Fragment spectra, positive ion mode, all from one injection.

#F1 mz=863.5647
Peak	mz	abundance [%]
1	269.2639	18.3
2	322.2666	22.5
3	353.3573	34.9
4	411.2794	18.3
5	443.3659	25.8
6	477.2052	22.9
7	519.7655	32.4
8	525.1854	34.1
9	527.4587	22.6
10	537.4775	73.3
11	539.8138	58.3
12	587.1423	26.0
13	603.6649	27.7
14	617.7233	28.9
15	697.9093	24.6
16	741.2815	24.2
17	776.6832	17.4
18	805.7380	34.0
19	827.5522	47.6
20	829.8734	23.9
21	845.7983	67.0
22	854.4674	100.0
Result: Tentative composition C45H84O13P+. This scan alone may not settle the call. Much of the strong signal is not assigned to this ion. Elutes at 46.6 min.

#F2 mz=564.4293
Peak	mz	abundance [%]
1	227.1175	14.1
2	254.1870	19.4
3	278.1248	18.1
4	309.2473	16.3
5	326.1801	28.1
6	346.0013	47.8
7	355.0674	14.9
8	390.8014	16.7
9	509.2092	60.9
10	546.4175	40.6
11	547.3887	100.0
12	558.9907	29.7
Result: The ion is C30H62NO6S+. This scan alone may not settle the call. Elutes at 46.6 min.

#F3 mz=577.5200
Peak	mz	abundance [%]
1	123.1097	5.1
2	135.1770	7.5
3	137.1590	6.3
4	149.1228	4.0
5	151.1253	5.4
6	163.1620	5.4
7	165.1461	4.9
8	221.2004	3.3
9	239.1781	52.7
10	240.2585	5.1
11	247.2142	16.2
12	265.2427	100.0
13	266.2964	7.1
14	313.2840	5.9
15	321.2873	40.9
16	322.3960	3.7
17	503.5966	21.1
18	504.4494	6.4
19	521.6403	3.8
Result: The ion is C37H69O4+. This scan alone may not settle the call. Elutes at 46.7 min.

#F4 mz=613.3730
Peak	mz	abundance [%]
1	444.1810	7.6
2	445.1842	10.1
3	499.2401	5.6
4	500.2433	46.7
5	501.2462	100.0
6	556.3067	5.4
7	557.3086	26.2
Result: Mass differences fit C4H8 to 557.3086. Tentative formulas, best first: C36H53O8+, score 0.41. Elutes at 46.8 min.

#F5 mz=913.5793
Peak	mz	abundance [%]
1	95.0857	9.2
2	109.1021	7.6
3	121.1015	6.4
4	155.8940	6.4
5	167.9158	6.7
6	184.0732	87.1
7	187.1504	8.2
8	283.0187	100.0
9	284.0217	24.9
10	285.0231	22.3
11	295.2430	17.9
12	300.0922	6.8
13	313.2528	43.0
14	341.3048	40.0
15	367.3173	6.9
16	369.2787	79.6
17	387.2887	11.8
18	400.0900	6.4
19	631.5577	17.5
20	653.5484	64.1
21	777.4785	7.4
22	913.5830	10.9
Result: By mass alone: 121.1015 C9H13+, 109.1021 C8H13+, 95.0857 C7H11+. Elutes at 47.3 min.

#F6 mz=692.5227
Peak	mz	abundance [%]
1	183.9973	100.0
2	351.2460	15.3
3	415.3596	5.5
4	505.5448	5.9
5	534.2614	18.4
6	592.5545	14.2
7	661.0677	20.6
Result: Tentative composition C37H75NO8P+. This scan alone may not settle the call. Elutes at 47.4 min.

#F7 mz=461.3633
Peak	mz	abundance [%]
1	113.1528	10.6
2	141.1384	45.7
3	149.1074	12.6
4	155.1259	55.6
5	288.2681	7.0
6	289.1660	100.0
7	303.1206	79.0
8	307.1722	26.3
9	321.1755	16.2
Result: By mass alone: 149.1074 C9H13N2+, 141.1384 C8H17N2+. Elutes at 47.6 min.

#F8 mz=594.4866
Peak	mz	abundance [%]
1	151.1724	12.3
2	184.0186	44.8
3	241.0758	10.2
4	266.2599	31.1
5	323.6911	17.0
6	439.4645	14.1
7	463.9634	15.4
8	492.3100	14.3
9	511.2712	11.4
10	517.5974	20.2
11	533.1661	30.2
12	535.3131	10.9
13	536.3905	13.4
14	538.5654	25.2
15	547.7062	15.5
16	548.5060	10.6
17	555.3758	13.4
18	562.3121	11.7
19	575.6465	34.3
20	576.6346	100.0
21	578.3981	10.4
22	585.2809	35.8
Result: The ion is C32H69NO6P+. This scan alone may not settle the call. Elutes at 47.8 min.

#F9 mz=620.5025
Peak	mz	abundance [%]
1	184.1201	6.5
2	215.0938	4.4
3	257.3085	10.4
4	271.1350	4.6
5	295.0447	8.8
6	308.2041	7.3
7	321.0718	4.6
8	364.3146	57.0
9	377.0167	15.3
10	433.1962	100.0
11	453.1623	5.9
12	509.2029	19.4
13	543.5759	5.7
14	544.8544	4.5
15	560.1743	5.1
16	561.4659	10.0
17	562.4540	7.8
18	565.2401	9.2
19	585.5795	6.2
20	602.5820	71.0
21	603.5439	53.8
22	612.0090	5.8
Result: The ion is C34H71NO6P+. This scan alone may not settle the call. Much of the strong signal is not assigned to this ion. Elutes at 47.9 min.

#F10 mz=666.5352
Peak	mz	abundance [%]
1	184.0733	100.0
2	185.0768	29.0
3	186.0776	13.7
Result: Tentative composition C36H75NO7P+. What was isolated is the M+2 isotope of that ion. Confidence 0.63. Elutes at 47.9 min.

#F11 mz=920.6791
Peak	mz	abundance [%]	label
1	520.4815	44.3	C32H62N3O2+
2	538.4843	19.2	C33H64NO4+
3	700.5330	3.2
4	844.6155	100.0	C46H86NO12+ (loss of C2H8N2O)
5	862.5969	53.3	C44H84N3O13+ (loss of C4H10)
Result: Likely formula C48H90N2O13 ([M+NH4]+, ion C48H94N3O13+). This scan alone may not settle the call. Confidence 0.71. Elutes at 48.0 min.

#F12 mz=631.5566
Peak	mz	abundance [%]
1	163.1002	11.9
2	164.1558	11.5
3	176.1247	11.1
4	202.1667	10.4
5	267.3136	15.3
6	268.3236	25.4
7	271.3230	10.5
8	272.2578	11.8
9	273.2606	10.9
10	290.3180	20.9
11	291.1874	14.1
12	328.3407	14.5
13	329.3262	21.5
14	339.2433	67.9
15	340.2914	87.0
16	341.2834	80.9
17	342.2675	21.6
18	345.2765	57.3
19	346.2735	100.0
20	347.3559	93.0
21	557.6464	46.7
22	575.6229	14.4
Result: Unknown. Elutes at 48.6 min.

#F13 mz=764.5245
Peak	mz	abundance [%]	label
1	579.5609	15.8
2	623.5146	100.0	C38H72O4P+
3	624.1463	3.4
4	666.4690	27.8
Result: Tentative composition C43H75NO8P+. Confidence 0.72. Elutes at 49.0 min.

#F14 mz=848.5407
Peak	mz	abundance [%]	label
1	120.9663	18.4
2	124.0370	6.4	C4H7NNaO2+
3	222.0137	100.0	C4H10NNaO6P+
4	341.3053	4.7	C21H41O3+
5	627.5344	5.4
6	649.5168	16.0
Result: Tentative composition C45H80NNaO10P+. Confidence 0.50. Elutes at 49.1 min.
Structure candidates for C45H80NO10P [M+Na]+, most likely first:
- CCCCCC=CCC=CCC=CCC=CCCCC(=O)OC(COC(=O)CCCCCCCCCCCCCCCCC)COP(=O)(O)OCCNCC(=O)O: 0.37
- not listed: 0.63

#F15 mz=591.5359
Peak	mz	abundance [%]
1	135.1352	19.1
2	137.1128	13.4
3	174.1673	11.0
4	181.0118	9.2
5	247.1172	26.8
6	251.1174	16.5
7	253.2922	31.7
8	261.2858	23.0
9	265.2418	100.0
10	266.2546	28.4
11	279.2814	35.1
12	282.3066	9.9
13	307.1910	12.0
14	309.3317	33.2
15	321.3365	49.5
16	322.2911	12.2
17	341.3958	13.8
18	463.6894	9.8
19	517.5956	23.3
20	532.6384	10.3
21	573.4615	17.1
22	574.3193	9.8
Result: The ion is C38H71O4+. This scan alone may not settle the call. Elutes at 49.3 min.

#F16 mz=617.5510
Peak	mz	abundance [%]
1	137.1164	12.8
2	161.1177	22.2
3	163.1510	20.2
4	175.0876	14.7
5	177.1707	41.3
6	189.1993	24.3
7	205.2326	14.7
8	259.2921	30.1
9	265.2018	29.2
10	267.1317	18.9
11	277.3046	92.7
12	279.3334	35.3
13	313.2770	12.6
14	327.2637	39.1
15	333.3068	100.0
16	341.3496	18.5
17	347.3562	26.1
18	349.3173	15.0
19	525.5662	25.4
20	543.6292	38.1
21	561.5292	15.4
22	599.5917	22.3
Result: The ion is C40H73O4+. This scan alone may not settle the call. Elutes at 49.3 min.

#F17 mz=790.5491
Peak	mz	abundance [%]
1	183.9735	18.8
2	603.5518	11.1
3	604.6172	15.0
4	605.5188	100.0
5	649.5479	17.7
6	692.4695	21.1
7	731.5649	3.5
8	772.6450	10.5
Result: Tentative composition C42H79NO10P+. What was isolated is the M+2 isotope of that ion. Confidence 0.54. Elutes at 49.6 min.

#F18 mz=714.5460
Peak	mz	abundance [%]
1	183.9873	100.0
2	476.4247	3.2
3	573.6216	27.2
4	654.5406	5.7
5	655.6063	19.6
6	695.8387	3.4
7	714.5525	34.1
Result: Tentative formulas, best first: C40H77NO7P+, score 0.22. Elutes at 49.9 min.

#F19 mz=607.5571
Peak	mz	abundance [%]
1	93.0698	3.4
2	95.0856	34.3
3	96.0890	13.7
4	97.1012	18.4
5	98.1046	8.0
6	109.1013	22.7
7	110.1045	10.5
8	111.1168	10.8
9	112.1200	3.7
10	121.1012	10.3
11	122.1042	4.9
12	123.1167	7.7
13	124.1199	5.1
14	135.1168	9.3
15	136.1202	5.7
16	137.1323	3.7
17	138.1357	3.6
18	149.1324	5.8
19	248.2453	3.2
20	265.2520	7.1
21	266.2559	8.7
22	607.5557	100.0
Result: By mass alone: 149.1324 C11H17+, 137.1323 C10H17+, 135.1168 C10H15+, 123.1167 C9H15+, 121.1012 C9H13+, 111.1168 C8H15+, 109.1013 C8H13+, 97.1012 C7H13+, 95.0856 C7H11+, 93.0698 C7H9+. Elutes at 50.3 min.

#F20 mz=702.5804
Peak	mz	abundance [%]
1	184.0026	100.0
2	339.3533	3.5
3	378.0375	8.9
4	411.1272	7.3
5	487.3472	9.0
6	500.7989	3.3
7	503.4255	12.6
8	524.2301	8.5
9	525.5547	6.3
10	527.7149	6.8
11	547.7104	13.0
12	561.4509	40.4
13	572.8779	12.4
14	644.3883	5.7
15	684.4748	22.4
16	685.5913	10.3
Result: Tentative composition C40H81NO6P+. This scan alone may not settle the call. Elutes at 50.3 min.

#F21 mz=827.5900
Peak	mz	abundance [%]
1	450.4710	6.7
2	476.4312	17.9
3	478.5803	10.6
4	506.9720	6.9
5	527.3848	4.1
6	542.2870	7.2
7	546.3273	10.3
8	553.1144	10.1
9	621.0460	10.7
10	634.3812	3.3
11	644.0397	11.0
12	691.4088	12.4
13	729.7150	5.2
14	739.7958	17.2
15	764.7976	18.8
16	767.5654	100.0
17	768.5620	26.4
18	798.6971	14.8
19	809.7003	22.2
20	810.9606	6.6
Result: Tentative composition C46H83O12+. Another ion of the same compound would help confirm this. Elutes at 50.8 min.

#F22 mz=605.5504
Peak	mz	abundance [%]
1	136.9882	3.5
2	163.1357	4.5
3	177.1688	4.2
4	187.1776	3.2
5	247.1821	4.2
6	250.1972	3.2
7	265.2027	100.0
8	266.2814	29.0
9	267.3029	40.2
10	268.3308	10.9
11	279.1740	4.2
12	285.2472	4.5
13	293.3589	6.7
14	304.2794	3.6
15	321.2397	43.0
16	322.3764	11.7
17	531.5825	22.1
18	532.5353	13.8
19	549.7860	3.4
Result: The ion is C39H73O4+. This scan alone may not settle the call. Elutes at 50.9 min.

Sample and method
Organism: Homo sapiens
MS platform: LTQ Orbitrap Velos
Run details: method: lipidomics LC-MS/MS, positive mode, C18 column, LTQ Orbitrap Velos; treatment: pandemic H1N1 influenza virus (Cal04); extract: MPLEx chloroform/methanol, organic phase (lipids); time: 12 h; strain: Calu-3; material: cultured lung cells, lipid extract
Dataset: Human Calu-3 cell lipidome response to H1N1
Keywords: omics, lipidomics, H7N9
